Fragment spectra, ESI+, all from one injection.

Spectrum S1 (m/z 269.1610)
strong (>30%): 110.072 [C5H8N3+] 269.161 [precursor]
medium (5-30%): 86.097 [C5H12N+] 148.174 155.118 [C8H15N2O+] 176.894 179.933 241.791 248.160 251.150 [C12H19N4O2+ (loss of H2O)]
Annotation?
[M+H]+ of C12H20N4O3; a weak lead is Histidinyl-Isoleucine, CCC(C)C(NC(=O)C(N)Cc1c[nH]cn1)C(=O)O or something close to it. Class: Carboxylic acids and derivatives. Retention time: 1.4 min.
Possible structures for C12H20N4O3 [M+H]+ (probability): Histidinyl-Isoleucine, CCC(C)C(NC(=O)C(N)Cc1c[nH]cn1)C(=O)O, p=0.17; Histidinyl-Leucine, CC(C)CC(NC(=O)C(N)Cc1c[nH]cn1)C(=O)O, p=0.13; not listed, p=0.70

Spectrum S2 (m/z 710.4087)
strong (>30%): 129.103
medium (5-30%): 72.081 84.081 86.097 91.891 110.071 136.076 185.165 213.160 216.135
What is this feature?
By mass alone: 136.076 C8H10NO+, 129.103 C6H13N2O+, 110.071 C5H8N3+, 86.097 C5H12N+, 84.081 C5H10N+, 72.081 C4H10N+. No confident formula. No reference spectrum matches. Retention time: 2.1 min.

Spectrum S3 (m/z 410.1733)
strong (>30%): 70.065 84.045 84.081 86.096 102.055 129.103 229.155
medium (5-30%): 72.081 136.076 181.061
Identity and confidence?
By mass alone: 136.076 C8H10NO+, 129.103 C6H13N2O+, 102.055 C4H8NO2+, 86.096 C5H12N+, 84.081 C5H10N+, 84.045 C4H6NO+, 72.081 C4H10N+, 70.065 C4H8N+. No confident formula. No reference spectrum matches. Retention time: 2.3 min.

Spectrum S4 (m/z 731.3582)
strong (>30%): 84.081 [C5H10N+] 86.097 [C5H12N+] 129.103 [C6H13N2O+]
medium (5-30%): 102.055 [C4H8NO2+] 115.050 [C4H7N2O2+] 187.072 [C7H11N2O4+] 201.088 [C8H13N2O4+] 201.124 [C9H17N2O3+] 244.093 [C9H14N3O5+] 258.108 [C10H16N3O5+]
Which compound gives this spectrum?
C30H51N8O13+; most likely C30H50N8O13 as [M+H]+. No structure assigned. Class: Polypeptides. Retention time: 2.3 min.

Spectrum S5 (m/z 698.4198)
strong (>30%): 86.097 [C5H12N+] 110.071 [C5H8N3+]
medium (5-30%): 70.065 [C4H8N+] 72.081 [C4H10N+] 84.045 [C4H6NO+] 148.061 [C5H10NO4+] 157.097 [C7H13N2O2+] 164.118 [C9H14N3+] 181.109 [C8H13N4O+] 253.166
What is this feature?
C31H56N9O9+; most likely C31H55N9O9 as [M+H]+. No structure assigned. Class: Polypeptides. A better scan would help confirm this. Retention time: 2.5 min.

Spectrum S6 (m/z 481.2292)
strong (>30%): 70.065 [C4H8N+] 72.081 [C4H10N+] 86.097 [C5H12N+] 120.081 [C8H10N+] 187.108 [C8H15N2O3+]
medium (5-30%): 84.081 [C5H10N+] 129.102 [C6H13N2O+] 136.076 [C8H10NO+] 219.134 [C9H19N2O4+] 263.103 [C13H15N2O4+]
What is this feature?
C22H33N4O8+; most likely C22H32N4O8 as [M+H]+. No structure assigned. Class: Polypeptides. A better scan would help confirm this. Retention time: 2.6 min.

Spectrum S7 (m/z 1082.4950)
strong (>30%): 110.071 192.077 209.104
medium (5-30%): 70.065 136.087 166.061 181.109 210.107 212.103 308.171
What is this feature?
By mass alone: 136.087 C7H10N3+, 110.071 C5H8N3+, 70.065 C4H8N+. No confident formula. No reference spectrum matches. Retention time: 2.6 min.

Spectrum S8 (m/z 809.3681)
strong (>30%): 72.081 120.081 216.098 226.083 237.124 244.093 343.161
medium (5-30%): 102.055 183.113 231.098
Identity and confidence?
By mass alone: 120.081 C8H10N+, 102.055 C4H8NO2+, 72.081 C4H10N+. No confident formula. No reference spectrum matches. Retention time: 2.6 min.

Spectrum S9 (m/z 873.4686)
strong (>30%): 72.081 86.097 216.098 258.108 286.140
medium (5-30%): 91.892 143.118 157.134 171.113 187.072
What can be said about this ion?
By mass alone: 171.113 C8H15N2O2+, 157.134 C8H17N2O+, 143.118 C7H15N2O+, 86.097 C5H12N+, 72.081 C4H10N+. No confident formula. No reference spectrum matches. Retention time: 2.7 min.

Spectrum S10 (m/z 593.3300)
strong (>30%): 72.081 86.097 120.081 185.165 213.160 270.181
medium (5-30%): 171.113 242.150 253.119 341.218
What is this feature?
By mass alone: 171.113 C8H15N2O2+, 120.081 C8H10N+, 86.097 C5H12N+, 72.081 C4H10N+. Tentative formulas, best first: C28H45N6O8+ (94% of fragment height). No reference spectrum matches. Retention time: 2.7 min.

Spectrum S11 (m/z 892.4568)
strong (>30%): 86.097 [C5H12N+] 110.072 [C5H8N3+] 136.076 [C8H10NO+]
medium (5-30%): 70.065 [C4H8N+] 72.081 [C4H10N+] 84.081 [C5H10N+] 104.053 129.103 [C6H13N2O+] 235.144 [C13H19N2O2+] 256.145 [C15H18N3O+]
Best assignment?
[M+H]+ of C44H61N9O11; a weak lead is CC(C)C(N)C(=O)NC(C(=O)NC(Cc1ccc(O)cc1)C(=O)N1CCCC1C(=O)NC(Cc1c[nH]c2ccccc12)C(=O)NC(C(=O)NC(CCC(N)=O)C(=O)O)C(C)O)C(C)C or something close to it. Retention time: 3.0 min.
Possible structures for C44H61N9O11 [M+H]+ (probability): CC(C)C(N)C(=O)NC(C(=O)NC(Cc1ccc(O)cc1)C(=O)N1CCCC1C(=O)NC(Cc1c[nH]c2ccccc12)C(=O)NC(C(=O)NC(CCC(N)=O)C(=O)O)C(C)O)C(C)C, p=0.55; not listed, p=0.45

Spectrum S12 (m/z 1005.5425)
strong (>30%): 70.065 [C4H8N+] 72.081 [C4H10N+] 86.097 [C5H12N+] 125.071 [C6H9N2O+] 185.165 [C10H21N2O+] 213.160 [C11H21N2O2+] 256.145 [C15H18N3O+] 284.139 [C16H18N3O2+]
medium (5-30%): 147.077 [C5H11N2O3+] 159.092 [C10H11N2+]
What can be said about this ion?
C50H73N10O12+; most likely C50H72N10O12 as [M+H]+. No structure assigned. Class: Polypeptides. Retention time: 3.2 min.
Possible structures for C50H72N10O12 [M+H]+ (probability): CC(C)CC(N)C(=O)NC(C(=O)NC(C(=O)NC(Cc1ccc(O)cc1)C(=O)N1CCCC1C(=O)NC(Cc1c[nH]c2ccccc12)C(=O)NC(C(=O)NC(CCC(N)=O)C(=O)O)C(C)O)C(C)C)C(C)C (in silico), p=0.13; not listed, p=0.87

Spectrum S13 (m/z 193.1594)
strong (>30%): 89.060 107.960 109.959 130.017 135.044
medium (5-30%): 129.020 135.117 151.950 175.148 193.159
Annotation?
Tentative composition C13H21O+. The call may need more than this one scan. Much of the strong signal is not assigned to this ion. Retention time: 4.6 min.

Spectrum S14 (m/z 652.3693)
strong (>30%): 165.091 [C10H13O2+]
medium (5-30%): 166.095 324.254 [C19H34NO3+]
Best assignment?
Tentative composition C34H54NO11+. Retention time: 4.8 min.

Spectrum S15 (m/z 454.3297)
strong (>30%): 104.107 [C5H14NO+]
medium (5-30%): 86.097 [C5H12N+] 86.907 90.977 157.987 184.074 [C5H15NO4P+] 248.164 358.819 409.502 454.330 [precursor]
Best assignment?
Tentatively the lipid LPC O-14:0 (C22H48NO6P, [M+H]+). Retention time: 4.9 min.

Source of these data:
Organism or sample type: Homo sapiens
Instrument: Q Exactive
Study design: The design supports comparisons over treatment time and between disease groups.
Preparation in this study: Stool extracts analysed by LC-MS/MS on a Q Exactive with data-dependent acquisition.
Sample metadata: material: feces; time: week 6; clinical group: inflammatory bowel disease
Project: Untargeted Metabolomics Samples UCSD
Keywords: untargeted metabolomics, LCMS
